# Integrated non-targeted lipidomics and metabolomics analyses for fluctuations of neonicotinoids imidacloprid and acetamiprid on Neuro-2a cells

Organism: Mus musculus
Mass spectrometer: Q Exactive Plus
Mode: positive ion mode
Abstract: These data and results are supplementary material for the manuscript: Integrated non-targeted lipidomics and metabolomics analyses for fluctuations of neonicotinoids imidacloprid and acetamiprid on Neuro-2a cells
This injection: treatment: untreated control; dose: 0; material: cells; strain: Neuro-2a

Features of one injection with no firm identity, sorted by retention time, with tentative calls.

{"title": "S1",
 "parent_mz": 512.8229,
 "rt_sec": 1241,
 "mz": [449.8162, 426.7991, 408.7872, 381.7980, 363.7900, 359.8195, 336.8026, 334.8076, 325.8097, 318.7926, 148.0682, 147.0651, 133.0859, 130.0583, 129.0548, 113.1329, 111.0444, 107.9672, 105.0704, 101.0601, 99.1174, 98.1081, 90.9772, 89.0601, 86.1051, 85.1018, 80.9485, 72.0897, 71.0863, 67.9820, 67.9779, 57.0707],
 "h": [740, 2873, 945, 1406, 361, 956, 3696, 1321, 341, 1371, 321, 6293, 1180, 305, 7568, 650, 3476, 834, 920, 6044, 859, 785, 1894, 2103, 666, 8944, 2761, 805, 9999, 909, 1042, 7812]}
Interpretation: By mass alone: 129.0548 C6H9O3+, 113.1329 C8H17+, 111.0444 C6H7O2+, 105.0704 C8H9+, 101.0601 C5H9O2+, 99.1174 C7H15+, 89.0601 C4H9O2+, 85.1018 C6H13+, 71.0863 C5H11+, 57.0707 C4H9+. Possible markers: 89.0601 (polyethylene glycol unit).

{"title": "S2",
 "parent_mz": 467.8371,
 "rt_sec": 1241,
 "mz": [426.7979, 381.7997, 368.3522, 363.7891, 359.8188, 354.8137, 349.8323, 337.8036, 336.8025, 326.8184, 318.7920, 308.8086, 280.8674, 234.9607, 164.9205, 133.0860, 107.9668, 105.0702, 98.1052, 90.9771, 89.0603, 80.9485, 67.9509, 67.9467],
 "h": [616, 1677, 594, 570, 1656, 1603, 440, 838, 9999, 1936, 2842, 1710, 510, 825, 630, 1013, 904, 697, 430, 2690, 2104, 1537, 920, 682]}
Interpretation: Likely inorganic or metal-containing ion.

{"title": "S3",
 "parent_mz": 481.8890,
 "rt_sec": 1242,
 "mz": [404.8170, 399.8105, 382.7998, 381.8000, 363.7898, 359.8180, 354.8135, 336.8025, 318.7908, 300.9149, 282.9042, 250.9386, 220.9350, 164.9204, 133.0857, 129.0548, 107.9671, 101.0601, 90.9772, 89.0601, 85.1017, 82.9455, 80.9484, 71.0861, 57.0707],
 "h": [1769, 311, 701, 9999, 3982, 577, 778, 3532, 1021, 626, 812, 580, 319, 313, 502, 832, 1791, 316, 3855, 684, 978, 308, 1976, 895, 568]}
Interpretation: Likely inorganic or metal-containing ion.

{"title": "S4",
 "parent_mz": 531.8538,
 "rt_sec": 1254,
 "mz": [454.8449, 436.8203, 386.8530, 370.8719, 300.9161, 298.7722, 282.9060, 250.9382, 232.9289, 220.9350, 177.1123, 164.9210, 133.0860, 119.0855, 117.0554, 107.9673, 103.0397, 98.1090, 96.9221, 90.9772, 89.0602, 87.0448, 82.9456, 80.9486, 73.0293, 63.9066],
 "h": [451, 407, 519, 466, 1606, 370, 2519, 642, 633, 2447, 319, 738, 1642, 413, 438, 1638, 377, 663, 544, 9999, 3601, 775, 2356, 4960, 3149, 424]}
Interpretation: Likely inorganic or metal-containing ion.

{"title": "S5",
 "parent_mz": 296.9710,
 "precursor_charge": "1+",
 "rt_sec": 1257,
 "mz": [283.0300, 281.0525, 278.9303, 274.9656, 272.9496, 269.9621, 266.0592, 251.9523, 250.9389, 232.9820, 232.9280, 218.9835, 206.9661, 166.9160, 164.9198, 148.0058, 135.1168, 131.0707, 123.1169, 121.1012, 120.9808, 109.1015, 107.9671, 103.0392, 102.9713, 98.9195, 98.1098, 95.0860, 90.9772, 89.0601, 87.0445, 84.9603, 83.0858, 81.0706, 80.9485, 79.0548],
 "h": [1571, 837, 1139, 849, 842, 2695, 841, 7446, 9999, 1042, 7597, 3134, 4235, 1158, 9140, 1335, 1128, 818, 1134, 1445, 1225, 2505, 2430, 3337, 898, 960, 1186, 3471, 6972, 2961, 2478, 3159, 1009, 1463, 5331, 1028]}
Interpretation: Neutral losses: HCN to 269.9621. By mass alone: 95.0860 C7H11+, 89.0601 C4H9O2+, 87.0445 C4H7O2+, 83.0858 C6H11+, 81.0706 C6H9+, 79.0548 C6H7+. Possible markers: 89.0601 (polyethylene glycol unit).

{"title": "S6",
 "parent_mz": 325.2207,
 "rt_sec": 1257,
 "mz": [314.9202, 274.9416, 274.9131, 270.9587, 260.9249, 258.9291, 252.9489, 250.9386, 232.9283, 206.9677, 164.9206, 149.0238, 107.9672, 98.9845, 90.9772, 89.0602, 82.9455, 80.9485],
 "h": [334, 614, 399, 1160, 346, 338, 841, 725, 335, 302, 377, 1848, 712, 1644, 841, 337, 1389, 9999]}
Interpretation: Ion formula probably C18H30NO4+. The selected precursor is its M+1 isotope peak.
